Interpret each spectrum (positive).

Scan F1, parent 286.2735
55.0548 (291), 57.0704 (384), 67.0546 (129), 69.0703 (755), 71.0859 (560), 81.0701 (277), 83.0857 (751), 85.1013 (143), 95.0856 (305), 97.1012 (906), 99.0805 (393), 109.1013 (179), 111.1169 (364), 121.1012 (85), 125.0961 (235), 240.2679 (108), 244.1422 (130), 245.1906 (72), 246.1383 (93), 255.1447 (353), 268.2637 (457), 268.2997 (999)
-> The ion is C17H36NO2+. RT = 331 s.
Assigned peaks: 55.0548: C4H7+; 57.0704: C4H9+; 67.0546: C5H7+; 69.0703: C5H9+; 71.0859: C5H11+; 81.0701: C6H9+; 83.0857: C6H11+; 85.1013: C6H13+; 95.0856: C7H11+; 97.1012: C7H13+; 99.0805: C6H11O+; 109.1013: C8H13+; 111.1169: C8H15+; 240.2679: C16H34N+; 268.2637: C17H34NO+

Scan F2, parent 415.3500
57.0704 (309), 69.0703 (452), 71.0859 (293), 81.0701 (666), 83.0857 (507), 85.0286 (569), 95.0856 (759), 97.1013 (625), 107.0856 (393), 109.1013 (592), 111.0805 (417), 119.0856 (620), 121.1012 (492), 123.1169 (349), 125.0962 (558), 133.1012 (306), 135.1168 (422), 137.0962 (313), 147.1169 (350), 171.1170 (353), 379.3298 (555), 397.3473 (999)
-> Neutral losses: 2 H2O to 379.3298. Small ions: 171.1170 C13H15+, 147.1169 C11H15+, 137.0962 C9H13O+, 135.1168 C10H15+, 123.1169 C9H15+, 119.0856 C9H11+, 111.0805 C7H11O+, 109.1013 C8H13+, 107.0856 C8H11+, 97.1013 C7H13+, 95.0856 C7H11+, 85.0286 C4H5O2+, 83.0857 C6H11+, 81.0701 C6H9+, 71.0859 C5H11+, 69.0703 C5H9+, 57.0704 C4H9+. RT = 334 s

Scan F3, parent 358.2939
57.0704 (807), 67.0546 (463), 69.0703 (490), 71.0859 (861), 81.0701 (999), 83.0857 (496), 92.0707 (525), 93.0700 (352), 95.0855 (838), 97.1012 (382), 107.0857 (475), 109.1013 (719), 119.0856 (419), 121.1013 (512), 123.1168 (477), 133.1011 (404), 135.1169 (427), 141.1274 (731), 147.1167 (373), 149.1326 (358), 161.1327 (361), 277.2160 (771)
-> Best ion formula, uncertain: C20H40NO4+. RT = 338 s.
Assigned peaks: 57.0704: C4H9+; 67.0546: C5H7+; 69.0703: C5H9+; 71.0859: C5H11+; 81.0701: C6H9+; 83.0857: C6H11+; 93.0700: C7H9+; 95.0855: C7H11+; 97.1012: C7H13+; 107.0857: C8H11+; 109.1013: C8H13+; 119.0856: C9H11+; 123.1168: C9H15+; 135.1169: C10H15+; 141.1274: C9H17O+; 147.1167: C11H15+; 149.1326: C11H17+; 161.1327: C12H17+; 277.2160: C18H29O2+

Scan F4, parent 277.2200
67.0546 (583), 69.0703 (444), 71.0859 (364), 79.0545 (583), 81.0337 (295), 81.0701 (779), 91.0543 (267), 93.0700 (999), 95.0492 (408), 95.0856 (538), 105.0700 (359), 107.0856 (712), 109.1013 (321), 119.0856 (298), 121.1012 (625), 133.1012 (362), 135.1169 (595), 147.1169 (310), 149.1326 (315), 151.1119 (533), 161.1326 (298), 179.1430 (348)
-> Small ions: 71.0859 C5H11+, 69.0703 C5H9+, 67.0546 C5H7+. RT = 338 s

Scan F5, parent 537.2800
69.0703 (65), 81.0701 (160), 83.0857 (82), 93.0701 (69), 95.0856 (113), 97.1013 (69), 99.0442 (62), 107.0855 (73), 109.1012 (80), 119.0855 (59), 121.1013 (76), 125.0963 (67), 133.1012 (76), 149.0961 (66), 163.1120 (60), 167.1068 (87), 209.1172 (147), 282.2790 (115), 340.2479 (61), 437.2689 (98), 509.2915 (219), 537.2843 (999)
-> Small ions: 163.1120 C11H15O+, 119.0855 C9H11+, 109.1012 C8H13+, 107.0855 C8H11+, 99.0442 C5H7O2+, 97.1013 C7H13+, 95.0856 C7H11+, 93.0701 C7H9+, 83.0857 C6H11+, 81.0701 C6H9+, 69.0703 C5H9+. RT = 341 s

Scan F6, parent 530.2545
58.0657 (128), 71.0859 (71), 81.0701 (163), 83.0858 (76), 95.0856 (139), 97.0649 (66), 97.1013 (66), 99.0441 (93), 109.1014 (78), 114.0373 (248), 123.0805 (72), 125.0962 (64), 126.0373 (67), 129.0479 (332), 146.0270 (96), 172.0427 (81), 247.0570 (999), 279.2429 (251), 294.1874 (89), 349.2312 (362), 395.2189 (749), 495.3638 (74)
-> Small ions: 109.1014 C8H13+, 99.0441 C5H7O2+, 97.1013 C7H13+, 97.0649 C6H9O+, 95.0856 C7H11+, 83.0858 C6H11+, 81.0701 C6H9+, 71.0859 C5H11+, 58.0657 C3H8N+. RT = 353 s

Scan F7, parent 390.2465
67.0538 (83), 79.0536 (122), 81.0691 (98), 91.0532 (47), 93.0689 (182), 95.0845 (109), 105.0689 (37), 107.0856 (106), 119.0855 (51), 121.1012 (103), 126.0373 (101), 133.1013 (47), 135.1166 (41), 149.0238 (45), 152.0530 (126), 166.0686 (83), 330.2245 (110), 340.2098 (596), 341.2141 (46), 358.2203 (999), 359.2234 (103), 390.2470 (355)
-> Best ion formula, uncertain: C23H36NO2S+. RT = 355 s.
Assigned peaks: 67.0538: C5H7+; 79.0536: C6H7+; 81.0691: C6H9+; 107.0856: C8H11+; 119.0855: C9H11+; 126.0373: C6H8NS+; 135.1166: C10H15+; 152.0530: C8H10NS+; 166.0686: C9H12NS+; 330.2245: C21H32NS+; 340.2098: C22H30NS+; 358.2203: C22H32NOS+; 390.2470: C23H36NO2S+ precursor
Possible structures for C23H35NO2S [M+H]+ (probability): CCC(=O)CC(CCC=CC=CCCC=CC1CSC(C2CC2C)=N1)OC, p=0.11; something else, p=0.89

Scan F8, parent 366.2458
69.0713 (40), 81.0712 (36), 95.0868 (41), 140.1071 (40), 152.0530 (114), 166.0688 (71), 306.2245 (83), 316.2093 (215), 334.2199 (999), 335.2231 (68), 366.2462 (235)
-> Neutral losses: CH4O to 334.2199. Formula candidates: C21H36NO2S+, score 0.60. The first would be C21H35NO2S as [M+H]+. Under C21H36NO2S+: fragments: 334.2199 C20H32NOS+, 316.2093 C20H30NS+, 306.2245 C19H32NS+, 166.0688 C9H12NS+, 152.0530 C8H10NS+, 140.1071 C8H14NO+. RT = 363 s

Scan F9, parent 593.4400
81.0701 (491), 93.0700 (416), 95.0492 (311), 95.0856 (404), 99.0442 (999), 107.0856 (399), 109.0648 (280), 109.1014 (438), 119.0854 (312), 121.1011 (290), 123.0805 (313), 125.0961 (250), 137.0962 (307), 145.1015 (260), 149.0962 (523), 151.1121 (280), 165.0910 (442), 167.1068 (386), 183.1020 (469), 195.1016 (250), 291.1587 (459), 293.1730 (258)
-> Best ion formula, uncertain: C35H61O7+. RT = 364 s.
Assigned peaks: 81.0701: C6H9+; 93.0700: C7H9+; 95.0492: C6H7O+; 95.0856: C7H11+; 99.0442: C5H7O2+; 107.0856: C8H11+; 109.0648: C7H9O+; 109.1014: C8H13+; 119.0854: C9H11+; 137.0962: C9H13O+; 145.1015: C11H13+; 149.0962: C10H13O+; 151.1121: C10H15O+; 165.0910: C10H13O2+; 167.1068: C10H15O2+; 183.1020: C10H15O3+; 195.1016: C11H15O3+; 291.1587: C17H23O4+

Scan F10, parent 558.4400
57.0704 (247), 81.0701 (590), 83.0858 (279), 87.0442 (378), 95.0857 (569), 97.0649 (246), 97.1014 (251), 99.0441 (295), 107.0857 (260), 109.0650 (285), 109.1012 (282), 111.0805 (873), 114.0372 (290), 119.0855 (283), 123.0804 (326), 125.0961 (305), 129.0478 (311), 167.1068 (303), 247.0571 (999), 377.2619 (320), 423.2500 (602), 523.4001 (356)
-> Small ions: 119.0855 C9H11+, 111.0805 C7H11O+, 109.1012 C8H13+, 109.0650 C7H9O+, 107.0857 C8H11+, 99.0441 C5H7O2+, 97.1014 C7H13+, 97.0649 C6H9O+, 95.0857 C7H11+, 87.0442 C4H7O2+, 83.0858 C6H11+, 81.0701 C6H9+, 57.0704 C4H9+. RT = 365 s

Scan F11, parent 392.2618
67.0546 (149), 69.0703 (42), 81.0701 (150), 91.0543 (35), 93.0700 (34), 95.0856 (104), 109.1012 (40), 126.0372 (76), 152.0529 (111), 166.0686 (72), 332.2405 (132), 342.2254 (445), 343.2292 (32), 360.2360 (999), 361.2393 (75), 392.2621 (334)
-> Best ion formula, uncertain: C23H38NO2S+. RT = 365 s.
Assigned peaks: 67.0546: C5H7+; 69.0703: C5H9+; 81.0701: C6H9+; 95.0856: C7H11+; 126.0372: C6H8NS+; 152.0529: C8H10NS+; 166.0686: C9H12NS+; 332.2405: C21H34NS+; 342.2254: C22H32NS+; 360.2360: C22H34NOS+; 392.2621: C23H38NO2S+ precursor

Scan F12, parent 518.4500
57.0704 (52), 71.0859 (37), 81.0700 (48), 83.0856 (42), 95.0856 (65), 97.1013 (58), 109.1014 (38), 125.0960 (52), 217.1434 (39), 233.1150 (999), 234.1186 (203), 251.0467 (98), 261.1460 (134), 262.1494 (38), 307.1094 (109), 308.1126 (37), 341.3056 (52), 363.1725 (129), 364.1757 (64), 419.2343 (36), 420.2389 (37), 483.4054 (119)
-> Small ions: 97.1013 C7H13+, 95.0856 C7H11+, 57.0704 C4H9+. RT = 375 s

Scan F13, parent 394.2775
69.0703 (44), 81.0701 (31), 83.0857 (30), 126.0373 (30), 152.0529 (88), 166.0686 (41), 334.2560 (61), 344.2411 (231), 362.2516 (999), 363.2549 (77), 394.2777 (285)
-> Neutral losses: CH4O to 362.2516. Formula candidates: C23H40NO2S+, score 0.89. The first would be C23H39NO2S as [M+H]+. Under C23H40NO2S+: assigned ions: 362.2516 C22H36NOS+, 344.2411 C22H34NS+, 334.2560 C21H36NS+, 166.0686 C9H12NS+, 152.0529 C8H10NS+, 69.0703 C5H9+. RT = 382 s

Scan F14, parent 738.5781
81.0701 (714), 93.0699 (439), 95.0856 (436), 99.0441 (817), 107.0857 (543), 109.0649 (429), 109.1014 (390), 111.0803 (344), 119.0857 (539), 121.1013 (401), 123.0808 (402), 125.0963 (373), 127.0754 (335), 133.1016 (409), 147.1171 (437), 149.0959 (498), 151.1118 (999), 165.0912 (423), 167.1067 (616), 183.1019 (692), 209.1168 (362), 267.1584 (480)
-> Formula candidates: C43H81NO6P+, score 0.62. Under C43H81NO6P+: assigned ions: 209.1168 C12H17O3+, 183.1019 C10H15O3+, 167.1067 C10H15O2+, 165.0912 C10H13O2+, 151.1118 C10H15O+, 149.0959 C10H13O+, 147.1171 C11H15+, 127.0754 C7H11O2+, 119.0857 C9H11+, 111.0803 C7H11O+, 109.1014 C8H13+, 109.0649 C7H9O+, 107.0857 C8H11+, 99.0441 C5H7O2+, 95.0856 C7H11+, 93.0699 C7H9+, 81.0701 C6H9+. RT = 391 s

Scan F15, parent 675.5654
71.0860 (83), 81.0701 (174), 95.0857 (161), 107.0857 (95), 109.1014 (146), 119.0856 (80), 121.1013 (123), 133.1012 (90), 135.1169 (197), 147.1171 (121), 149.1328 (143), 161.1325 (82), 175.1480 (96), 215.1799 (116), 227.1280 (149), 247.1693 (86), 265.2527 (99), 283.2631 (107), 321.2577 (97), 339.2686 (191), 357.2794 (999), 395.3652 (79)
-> Small ions: 161.1325 C12H17+, 149.1328 C11H17+, 147.1171 C11H15+, 135.1169 C10H15+, 119.0856 C9H11+, 109.1014 C8H13+, 107.0857 C8H11+, 95.0857 C7H11+, 81.0701 C6H9+, 71.0860 C5H11+. Formula candidates: C41H75N2O5+, score 0.26; C39H80O6P+, score 0.12. RT = 398 s

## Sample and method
Organism: Homo sapiens
Mass spectrometer: Q Exactive
Study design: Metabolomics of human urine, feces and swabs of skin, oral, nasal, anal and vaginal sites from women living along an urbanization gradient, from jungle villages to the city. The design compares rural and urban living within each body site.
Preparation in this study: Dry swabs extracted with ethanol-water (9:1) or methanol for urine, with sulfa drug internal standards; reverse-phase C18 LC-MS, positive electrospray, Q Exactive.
This injection: method: C18 positive ESI, Q Exactive; material: feces; clinical group: healthy; extract: ethanol-water (9:1)
Title: Amerindians UrbanizationGradient
